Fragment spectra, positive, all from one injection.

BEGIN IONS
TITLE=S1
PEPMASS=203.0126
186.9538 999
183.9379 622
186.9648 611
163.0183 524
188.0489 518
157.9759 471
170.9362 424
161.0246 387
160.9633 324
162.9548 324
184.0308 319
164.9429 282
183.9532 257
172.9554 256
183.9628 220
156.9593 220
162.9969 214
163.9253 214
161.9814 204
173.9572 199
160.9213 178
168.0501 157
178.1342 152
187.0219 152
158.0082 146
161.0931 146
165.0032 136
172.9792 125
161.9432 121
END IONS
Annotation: Reads as inorganic or metal-containing ion. Retention time: 36 s.

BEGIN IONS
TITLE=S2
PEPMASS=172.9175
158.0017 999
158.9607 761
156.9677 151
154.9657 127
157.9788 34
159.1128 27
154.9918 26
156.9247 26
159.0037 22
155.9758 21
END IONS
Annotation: Reads as inorganic or metal-containing ion. Retention time: 72 s.

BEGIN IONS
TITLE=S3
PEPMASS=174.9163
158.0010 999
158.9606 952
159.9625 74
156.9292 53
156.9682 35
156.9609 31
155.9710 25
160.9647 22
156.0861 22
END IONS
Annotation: Reads as inorganic or metal-containing ion. This scan alone may not settle the call. Retention time: 109 s.

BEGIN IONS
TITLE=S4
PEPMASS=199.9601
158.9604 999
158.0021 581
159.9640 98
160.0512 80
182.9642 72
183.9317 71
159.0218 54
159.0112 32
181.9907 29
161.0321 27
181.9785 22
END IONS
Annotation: Reads as inorganic or metal-containing ion. Retention time: 180 s.

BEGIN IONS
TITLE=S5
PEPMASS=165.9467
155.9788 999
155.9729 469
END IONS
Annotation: Reads as inorganic or metal-containing ion. This scan alone may not settle the call. Retention time: 412 s.

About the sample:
Organism or sample type: Zostera marina
Study design: Eelgrass (Zostera marina) leaf surface and whole tissue metabolites were compared across extraction methods by LC-MS/MS to understand chemical defence against epiphytic yeasts. Surface extracts were obtained by C18 adsorption or isopropanol dipping, and whole leaf extracts by methanol extraction before and after surface removal.
Material: leaf
Method: UPLC-QTOF DDA MS/MS, 1 uL injection
Extract: surface-free whole leaf, methanol ASE
Study: Zostera 171106 CDWpeak 150-1200mz
Tags: seagrass
